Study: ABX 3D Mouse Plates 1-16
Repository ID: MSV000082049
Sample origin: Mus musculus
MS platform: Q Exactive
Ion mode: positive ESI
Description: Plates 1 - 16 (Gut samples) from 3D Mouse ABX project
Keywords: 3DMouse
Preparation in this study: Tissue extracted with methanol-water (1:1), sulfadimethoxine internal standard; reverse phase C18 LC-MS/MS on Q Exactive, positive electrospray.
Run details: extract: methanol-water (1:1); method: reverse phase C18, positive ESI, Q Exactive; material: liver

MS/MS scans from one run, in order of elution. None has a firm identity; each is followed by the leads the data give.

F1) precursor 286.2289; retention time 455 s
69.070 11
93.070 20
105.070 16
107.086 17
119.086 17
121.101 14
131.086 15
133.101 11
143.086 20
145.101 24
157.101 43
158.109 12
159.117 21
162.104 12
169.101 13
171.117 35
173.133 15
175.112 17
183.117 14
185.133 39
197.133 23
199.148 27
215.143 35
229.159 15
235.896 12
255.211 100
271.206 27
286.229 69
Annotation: By mass alone: 171.117 C13H15+, 157.101 C12H13+, 145.101 C11H13+.

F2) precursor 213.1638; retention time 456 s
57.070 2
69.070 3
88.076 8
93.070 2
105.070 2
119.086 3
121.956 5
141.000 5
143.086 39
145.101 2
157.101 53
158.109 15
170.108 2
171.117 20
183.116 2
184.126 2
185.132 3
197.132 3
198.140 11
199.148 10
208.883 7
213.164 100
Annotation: Ion formula probably C16H21+. (p = 0.80)

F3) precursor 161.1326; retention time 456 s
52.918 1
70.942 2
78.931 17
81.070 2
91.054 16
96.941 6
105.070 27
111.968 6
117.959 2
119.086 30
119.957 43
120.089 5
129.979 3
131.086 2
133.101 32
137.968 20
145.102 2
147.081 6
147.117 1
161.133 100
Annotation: Ion formula C12H17+; adduct and structure open. This scan alone may not settle the call. (p = 0.97)

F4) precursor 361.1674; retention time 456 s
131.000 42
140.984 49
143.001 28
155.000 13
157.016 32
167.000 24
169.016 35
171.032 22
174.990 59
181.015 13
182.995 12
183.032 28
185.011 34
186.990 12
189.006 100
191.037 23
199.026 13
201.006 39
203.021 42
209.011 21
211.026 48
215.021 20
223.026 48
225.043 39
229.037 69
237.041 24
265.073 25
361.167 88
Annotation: Likely metal adduct ion. (p = 0.87)

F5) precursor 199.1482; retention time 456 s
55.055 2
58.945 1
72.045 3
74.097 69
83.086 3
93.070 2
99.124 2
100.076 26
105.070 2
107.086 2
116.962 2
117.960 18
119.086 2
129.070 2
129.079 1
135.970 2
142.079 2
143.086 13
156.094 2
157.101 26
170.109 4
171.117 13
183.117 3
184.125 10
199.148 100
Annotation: Peaks explained: 171.117 C13H15+, 157.101 C12H13+. Ion formula C15H19+; adduct and structure open.

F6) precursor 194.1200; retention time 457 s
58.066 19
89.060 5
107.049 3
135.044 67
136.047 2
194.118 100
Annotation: Fragments: 135.044 C8H7O2+, 107.049 C7H7O+, 58.066 C3H8N+. Likely formula C11H15NO2 ([M+H]+, ion C11H16NO2+). (p = 0.84).
Ranked candidates for C11H15NO2 [M+H]+: Butyl 4-aminobenzoate, CCCCOC(=O)c1ccc(N)cc1 0.20 | pentyl pyridine-4-carboxylate, CCCCCOC(=O)c1ccncc1 0.04 | none of these 0.76

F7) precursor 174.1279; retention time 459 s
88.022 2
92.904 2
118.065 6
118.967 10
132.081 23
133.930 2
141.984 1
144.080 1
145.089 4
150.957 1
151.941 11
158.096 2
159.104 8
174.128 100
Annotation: [M+H]+ of C12H15N, probably 2,2,4-Trimethyl-1,2-dihydroquinoline, CC1=CC(C)(C)Nc2ccccc21. (p = 0.79).
Ranked candidates for C12H15N [M+H]+: 2,2,4-Trimethyl-1,2-dihydroquinoline, CC1=CC(C)(C)Nc2ccccc21 0.79 | none of these 0.21

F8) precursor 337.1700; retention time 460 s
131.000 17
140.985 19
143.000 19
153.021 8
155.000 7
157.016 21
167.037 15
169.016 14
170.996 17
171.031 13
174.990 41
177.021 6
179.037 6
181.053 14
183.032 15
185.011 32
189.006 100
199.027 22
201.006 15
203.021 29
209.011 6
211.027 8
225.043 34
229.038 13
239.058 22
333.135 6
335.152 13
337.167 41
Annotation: Probably not a sample metabolite as such: nickel adduct ion, NiC15H35O2S+. (p = 0.66)

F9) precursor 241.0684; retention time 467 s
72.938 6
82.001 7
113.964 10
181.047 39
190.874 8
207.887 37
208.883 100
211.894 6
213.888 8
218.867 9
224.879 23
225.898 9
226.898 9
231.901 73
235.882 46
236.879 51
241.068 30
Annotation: Likely inorganic or metal-containing ion. (p = 0.80)

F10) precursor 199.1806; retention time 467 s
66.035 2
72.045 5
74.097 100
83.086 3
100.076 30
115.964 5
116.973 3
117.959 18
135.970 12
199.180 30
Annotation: Likely formula C11H22N2O ([M+H]+, ion C11H23N2O+). Class: Organic carbonic acids and derivatives. (p = 0.75).
Ranked candidates for C11H22N2O [M+H]+: 3-cyclohexyl-1,1-diethylurea, CCN(CC)C(=O)NC1CCCCC1 0.49 | none of these 0.51

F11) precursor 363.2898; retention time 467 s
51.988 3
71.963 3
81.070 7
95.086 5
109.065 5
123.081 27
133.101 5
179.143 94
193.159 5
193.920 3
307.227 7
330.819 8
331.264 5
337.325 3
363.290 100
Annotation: Fragment formulas: 179.143 C12H19O+, 123.081 C8H11O+. Tentatively methyl 11-(3,4-dimethyl-5-pentylfuran-2-yl)undec-10-enoate, CCCCCc1oc(C=CCCCCCCCCC(=O)OC)c(C)c1C or a related isomer (C23H38O3, [M+H]+). Class: Fatty Acyls. (p = 0.55).
Ranked candidates for C23H38O3 [M+H]+: methyl 11-(3,4-dimethyl-5-pentylfuran-2-yl)undec-10-enoate, CCCCCc1oc(C=CCCCCCCCCC(=O)OC)c(C)c1C 0.55 | none of these 0.45

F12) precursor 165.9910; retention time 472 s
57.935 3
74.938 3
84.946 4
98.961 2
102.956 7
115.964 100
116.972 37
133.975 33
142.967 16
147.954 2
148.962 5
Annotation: Likely inorganic or metal-containing ion. (p = 0.80)

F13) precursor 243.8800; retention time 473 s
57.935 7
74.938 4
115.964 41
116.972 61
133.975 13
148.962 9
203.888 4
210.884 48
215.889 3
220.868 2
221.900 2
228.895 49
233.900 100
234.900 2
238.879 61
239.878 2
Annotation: Likely inorganic or metal-containing ion. (p = 0.80)

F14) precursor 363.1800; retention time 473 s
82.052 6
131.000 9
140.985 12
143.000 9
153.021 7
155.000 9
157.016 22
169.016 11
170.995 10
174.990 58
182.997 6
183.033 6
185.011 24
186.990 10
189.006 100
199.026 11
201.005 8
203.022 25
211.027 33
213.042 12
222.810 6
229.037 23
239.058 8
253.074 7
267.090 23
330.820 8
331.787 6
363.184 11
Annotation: Likely metal adduct ion. (p = 0.86)

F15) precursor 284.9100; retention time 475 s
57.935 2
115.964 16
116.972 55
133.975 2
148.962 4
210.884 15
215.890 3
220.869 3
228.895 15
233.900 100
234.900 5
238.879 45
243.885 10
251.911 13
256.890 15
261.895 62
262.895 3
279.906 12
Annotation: Likely inorganic or metal-containing ion. (p = 0.80)

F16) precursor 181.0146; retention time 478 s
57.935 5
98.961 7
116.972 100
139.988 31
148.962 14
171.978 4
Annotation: Likely inorganic or metal-containing ion. (p = 0.80)

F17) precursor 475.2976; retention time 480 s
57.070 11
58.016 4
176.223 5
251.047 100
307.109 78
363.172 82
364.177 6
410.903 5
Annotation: [M+H]+ of C28H43O4P; best candidate, uncertain: bis(2,4-ditert-butylphenyl) hydrogen phosphate, CC(C)(C)c1ccc(OP(=O)(O)Oc2ccc(C(C)(C)C)cc2C(C)(C)C)c(C(C)(C)C)c1. Class: Organic phosphoric acids and derivatives. (p = 0.57).
Ranked candidates for C28H43O4P [M+H]+: bis(2,4-ditert-butylphenyl) hydrogen phosphate, CC(C)(C)c1ccc(OP(=O)(O)Oc2ccc(C(C)(C)C)cc2C(C)(C)C)c(C(C)(C)C)c1 0.57 | none of these 0.43

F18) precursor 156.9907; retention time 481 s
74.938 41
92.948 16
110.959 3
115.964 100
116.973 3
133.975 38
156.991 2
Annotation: Likely inorganic or metal-containing ion. (p = 0.80)

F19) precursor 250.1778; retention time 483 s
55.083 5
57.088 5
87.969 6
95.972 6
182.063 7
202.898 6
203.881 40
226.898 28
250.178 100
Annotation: Ion formula C13H25NNaO2+; adduct and structure open. Another ion of the same compound would help confirm this.
